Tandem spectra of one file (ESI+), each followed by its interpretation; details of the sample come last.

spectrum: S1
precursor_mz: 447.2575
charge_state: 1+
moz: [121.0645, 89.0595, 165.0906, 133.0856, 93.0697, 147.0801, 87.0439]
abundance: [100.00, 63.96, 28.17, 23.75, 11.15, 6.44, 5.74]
ann: ["C8H9O+", "C4H9O2+", "C10H13O2+", "C6H13O3+", "C7H9+", "C10H11O+", "C4H7O2+"]
Result: [M+H]+ of C22H38O9; best candidate, uncertain: OCCOCCOCCOCCOCCOCCOCCOCCOc1ccccc1. Retention 15.8 min.
Ranked candidates for C22H38O9 [M+H]+: OCCOCCOCCOCCOCCOCCOCCOCCOc1ccccc1, p=0.63; not listed, p=0.37

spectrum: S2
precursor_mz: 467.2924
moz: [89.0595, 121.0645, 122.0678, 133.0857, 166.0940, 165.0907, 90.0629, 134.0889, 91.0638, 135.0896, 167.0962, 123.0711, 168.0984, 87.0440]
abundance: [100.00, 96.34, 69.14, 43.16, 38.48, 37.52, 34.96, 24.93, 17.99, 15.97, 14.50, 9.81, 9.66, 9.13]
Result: Fragments with one fitting formula: 133.0857 C6H13O3+, 121.0645 C8H9O+, 89.0595 C4H9O2+, 87.0440 C4H7O2+. Possible markers: 133.0857 (polyethylene glycol unit), 89.0595 (polyethylene glycol unit). Retention 15.8 min.

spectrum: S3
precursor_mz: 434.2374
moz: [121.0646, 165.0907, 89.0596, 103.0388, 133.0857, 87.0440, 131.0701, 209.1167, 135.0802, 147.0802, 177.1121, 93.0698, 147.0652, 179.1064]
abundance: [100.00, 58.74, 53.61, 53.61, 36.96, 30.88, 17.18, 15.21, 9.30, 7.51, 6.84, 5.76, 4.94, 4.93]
ann: ["C8H9O+", "C10H13O2+", "C4H9O2+", "C4H7O3+", "C6H13O3+", "C4H7O2+", "C6H11O3+", "C12H17O3+", "C9H11O+", "C10H11O+", "C8H17O4+", "C7H9+", "C6H11O4+", "C11H15O2+"]
Result: [M+NH4]+ of C20H32O9; best candidate, uncertain: O=C(O)COCCOCCOCCOCCOCCOCCOc1ccccc1. Retention 15.7 min.
Ranked candidates for C20H32O9 [M+NH4]+: O=C(O)COCCOCCOCCOCCOCCOCCOc1ccccc1, p=0.52; not listed, p=0.48

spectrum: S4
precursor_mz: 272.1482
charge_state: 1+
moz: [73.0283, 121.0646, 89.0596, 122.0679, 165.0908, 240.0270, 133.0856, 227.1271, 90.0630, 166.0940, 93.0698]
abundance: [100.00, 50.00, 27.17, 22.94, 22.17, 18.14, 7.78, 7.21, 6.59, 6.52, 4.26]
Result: Fragments with one fitting formula: 133.0856 C6H13O3+, 121.0646 C8H9O+, 89.0596 C4H9O2+, 73.0283 C3H5O2+. Possible markers: 89.0596 (polyethylene glycol unit). Tentative formulas, best first: C13H22NO5+ 0.37. Retention 15.6 min.

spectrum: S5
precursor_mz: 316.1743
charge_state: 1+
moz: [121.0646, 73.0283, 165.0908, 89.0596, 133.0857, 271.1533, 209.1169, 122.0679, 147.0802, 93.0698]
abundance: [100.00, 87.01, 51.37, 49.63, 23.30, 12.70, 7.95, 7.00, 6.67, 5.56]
ann: ["C8H9O+", "C3H5O2+", "C10H13O2+", "C4H9O2+", "C6H13O3+", "C14H23O5+ (loss of CH3NO)", "C12H17O3+", null, "C10H11O+", "C7H9+"]
Result: Tentative composition C15H26NO6+. Retention 15.7 min.

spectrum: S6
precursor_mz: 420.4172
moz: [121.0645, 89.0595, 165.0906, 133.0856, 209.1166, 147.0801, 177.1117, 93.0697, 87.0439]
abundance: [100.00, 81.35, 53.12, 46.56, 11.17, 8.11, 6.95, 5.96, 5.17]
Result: Fragments with one fitting formula: 133.0856 C6H13O3+, 121.0645 C8H9O+, 93.0697 C7H9+, 89.0595 C4H9O2+, 87.0439 C4H7O2+. Possible markers: 133.0856 (polyethylene glycol unit), 89.0595 (polyethylene glycol unit). Retention 15.7 min.

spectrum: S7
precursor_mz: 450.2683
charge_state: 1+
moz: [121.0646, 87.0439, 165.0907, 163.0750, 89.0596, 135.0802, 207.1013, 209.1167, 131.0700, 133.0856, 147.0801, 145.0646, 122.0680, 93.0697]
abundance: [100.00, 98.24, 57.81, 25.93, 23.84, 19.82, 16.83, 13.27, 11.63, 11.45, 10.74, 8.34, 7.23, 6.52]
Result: Tentative formulas, best first: C21H40NO9+ 0.74. The first would be C21H36O9 as [M+NH4]+. Under C21H40NO9+: fragment formulas: 209.1167 C12H17O3+, 207.1013 C12H15O3+, 165.0907 C10H13O2+, 163.0750 C10H11O2+, 147.0801 C10H11O+, 145.0646 C10H9O+, 135.0802 C9H11O+, 133.0856 C6H13O3+, 131.0700 C6H11O3+, 121.0646 C8H9O+, 93.0697 C7H9+, 89.0596 C4H9O2+, 87.0439 C4H7O2+. Retention 15.8 min.

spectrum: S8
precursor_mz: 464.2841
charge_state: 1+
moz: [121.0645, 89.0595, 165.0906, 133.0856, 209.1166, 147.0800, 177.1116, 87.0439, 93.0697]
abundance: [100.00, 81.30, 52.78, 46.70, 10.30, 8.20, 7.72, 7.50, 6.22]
ann: ["C8H9O+", "C4H9O2+", "C10H13O2+", "C6H13O3+", "C12H17O3+", "C10H11O+", "C8H17O4+", "C4H7O2+", "C7H9+"]
Result: [M+NH4]+ of C22H38O9; best candidate, uncertain: OCCOCCOCCOCCOCCOCCOCCOCCOc1ccccc1. Retention 15.8 min.
Ranked candidates for C22H38O9 [M+NH4]+: OCCOCCOCCOCCOCCOCCOCCOCCOc1ccccc1, p=0.68; not listed, p=0.32

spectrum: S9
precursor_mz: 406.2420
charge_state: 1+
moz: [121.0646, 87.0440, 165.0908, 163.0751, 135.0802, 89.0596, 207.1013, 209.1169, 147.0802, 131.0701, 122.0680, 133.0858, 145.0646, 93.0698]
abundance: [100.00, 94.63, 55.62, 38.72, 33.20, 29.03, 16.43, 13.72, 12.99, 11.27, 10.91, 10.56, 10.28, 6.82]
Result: Fragments with one fitting formula: 135.0802 C9H11O+, 133.0858 C6H13O3+, 131.0701 C6H11O3+, 121.0646 C8H9O+, 93.0698 C7H9+, 89.0596 C4H9O2+, 87.0440 C4H7O2+. Possible markers: 89.0596 (polyethylene glycol unit). Tentative formulas, best first: C19H36NO8+ 0.36. Retention 15.6 min.

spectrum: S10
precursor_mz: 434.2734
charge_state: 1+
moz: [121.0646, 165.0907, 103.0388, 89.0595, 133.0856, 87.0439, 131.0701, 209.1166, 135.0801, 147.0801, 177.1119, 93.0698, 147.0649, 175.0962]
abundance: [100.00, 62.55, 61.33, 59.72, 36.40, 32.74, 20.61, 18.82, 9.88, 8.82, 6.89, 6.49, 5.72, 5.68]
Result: Tentative formulas, best first: C21H40NO8+ 0.73. The first would be C21H36O8 as [M+NH4]+. Under C21H40NO8+: peaks explained: 209.1166 C12H17O3+, 177.1119 C8H17O4+, 175.0962 C8H15O4+, 165.0907 C10H13O2+, 147.0801 C10H11O+, 147.0649 C6H11O4+, 135.0801 C9H11O+, 133.0856 C6H13O3+, 131.0701 C6H11O3+, 121.0646 C8H9O+, 103.0388 C4H7O3+, 93.0698 C7H9+, 89.0595 C4H9O2+, 87.0439 C4H7O2+. Retention 15.7 min.

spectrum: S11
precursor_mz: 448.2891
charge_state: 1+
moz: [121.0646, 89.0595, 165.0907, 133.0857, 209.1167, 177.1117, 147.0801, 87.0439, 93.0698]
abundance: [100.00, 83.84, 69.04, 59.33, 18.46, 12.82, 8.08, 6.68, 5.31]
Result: Tentative formulas, best first: C22H42NO8+ 0.73. The first would be C22H38O8 as [M+NH4]+. Under C22H42NO8+: assigned ions: 209.1167 C12H17O3+, 177.1117 C8H17O4+, 165.0907 C10H13O2+, 147.0801 C10H11O+, 133.0857 C6H13O3+, 121.0646 C8H9O+, 93.0698 C7H9+, 89.0595 C4H9O2+, 87.0439 C4H7O2+. Retention 15.7 min.

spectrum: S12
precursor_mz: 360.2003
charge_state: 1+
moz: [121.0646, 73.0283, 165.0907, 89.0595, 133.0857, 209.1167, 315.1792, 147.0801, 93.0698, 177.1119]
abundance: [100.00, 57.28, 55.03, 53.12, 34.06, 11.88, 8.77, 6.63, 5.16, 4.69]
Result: Tentative formulas, best first: C17H30NO7+ 0.80. Under C17H30NO7+: main product ions: 315.1792 C16H27O6+, 209.1167 C12H17O3+, 177.1119 C8H17O4+, 165.0907 C10H13O2+, 147.0801 C10H11O+, 133.0857 C6H13O3+, 121.0646 C8H9O+, 93.0698 C7H9+, 89.0595 C4H9O2+, 73.0283 C3H5O2+. Retention 15.9 min.

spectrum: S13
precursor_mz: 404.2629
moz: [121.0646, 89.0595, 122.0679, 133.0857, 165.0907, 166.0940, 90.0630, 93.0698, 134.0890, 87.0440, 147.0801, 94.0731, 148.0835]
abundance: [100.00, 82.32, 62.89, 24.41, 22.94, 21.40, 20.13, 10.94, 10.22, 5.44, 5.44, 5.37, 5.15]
ann: ["C8H9O+", "C4H9O2+", null, "C6H13O3+", "C10H13O2+", null, null, "C7H9+", null, "C4H7O2+", "C10H11O+", null, null]
Result: Tentative composition C18H39NNaO7+. This ion alone may not settle the call. Retention 15.7 min.

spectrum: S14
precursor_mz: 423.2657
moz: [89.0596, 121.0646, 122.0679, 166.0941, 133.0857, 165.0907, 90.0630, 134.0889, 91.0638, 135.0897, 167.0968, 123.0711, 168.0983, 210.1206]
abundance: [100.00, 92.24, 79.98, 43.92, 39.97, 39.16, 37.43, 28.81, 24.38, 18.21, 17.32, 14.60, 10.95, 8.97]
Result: Fragments with one fitting formula: 133.0857 C6H13O3+, 121.0646 C8H9O+, 89.0596 C4H9O2+. Possible markers: 133.0857 (polyethylene glycol unit), 89.0596 (polyethylene glycol unit). Retention 15.7 min.

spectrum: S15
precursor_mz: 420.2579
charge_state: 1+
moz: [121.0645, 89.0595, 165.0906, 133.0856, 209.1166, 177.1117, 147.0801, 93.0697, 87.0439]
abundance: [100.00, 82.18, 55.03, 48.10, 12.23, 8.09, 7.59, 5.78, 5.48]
ann: ["C8H9O+", "C4H9O2+", "C10H13O2+", "C6H13O3+", "C12H17O3+", "C8H17O4+", "C10H11O+", "C7H9+", "C4H7O2+"]
Result: [M+NH4]+ of C20H34O8, probably OCCOCCOCCOCCOCCOCCOCCOc1ccccc1. Retention 15.7 min.
Ranked candidates for C20H34O8 [M+NH4]+: OCCOCCOCCOCCOCCOCCOCCOc1ccccc1, p=0.78; not listed, p=0.22

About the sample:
MS platform: Q Exactive HF
Study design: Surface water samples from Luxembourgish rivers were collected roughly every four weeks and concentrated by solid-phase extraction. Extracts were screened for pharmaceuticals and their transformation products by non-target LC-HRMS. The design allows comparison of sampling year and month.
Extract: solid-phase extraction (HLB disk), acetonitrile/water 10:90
Method: LC-HRMS Q Exactive HF, positive mode
Material: river surface water
Setting: river, Luxembourg monitoring
Dataset: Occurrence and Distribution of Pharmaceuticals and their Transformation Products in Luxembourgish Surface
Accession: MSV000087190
